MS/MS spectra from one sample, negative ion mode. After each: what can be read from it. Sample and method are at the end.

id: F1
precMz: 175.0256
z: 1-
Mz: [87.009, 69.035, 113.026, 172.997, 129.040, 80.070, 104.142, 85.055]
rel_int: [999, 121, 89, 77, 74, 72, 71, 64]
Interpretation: The ion at 87.009 would be the monomer if this is a proton-bound dimer. No confident formula. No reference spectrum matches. Eluted at 4.6 min. CE 53.

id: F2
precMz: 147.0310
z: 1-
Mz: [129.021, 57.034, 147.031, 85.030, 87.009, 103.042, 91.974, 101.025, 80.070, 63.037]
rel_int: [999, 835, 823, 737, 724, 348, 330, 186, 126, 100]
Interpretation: Composition C5H7O5-; not identified further. Eluted at 4.6 min. CE 53.
Peak formulas, by exact mass: m/z 57.034 C3H5O- (C2H2O4 lost); m/z 85.030 C4H5O2- (CH2O3 lost); m/z 87.009 C3H3O3- (C2H4O2 lost); m/z 101.025 C4H5O3- (CH2O2 lost); m/z 147.031 precursor

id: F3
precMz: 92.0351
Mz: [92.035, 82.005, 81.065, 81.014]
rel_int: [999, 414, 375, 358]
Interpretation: Best ion formula, uncertain: C2H6NO3-. Much of the strong signal is not assigned to this ion. Eluted at 4.6 min. CE 53.

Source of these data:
Sample origin: Rattus norvegicus
Mass spectrometer: Thermo Q Exactive Orbitrap
Sample: time: 3 weeks treatment; health: control (group housed); treatment: fluoxetine; dose: 15 mg/kg/day; material: serum; group: Control
Study: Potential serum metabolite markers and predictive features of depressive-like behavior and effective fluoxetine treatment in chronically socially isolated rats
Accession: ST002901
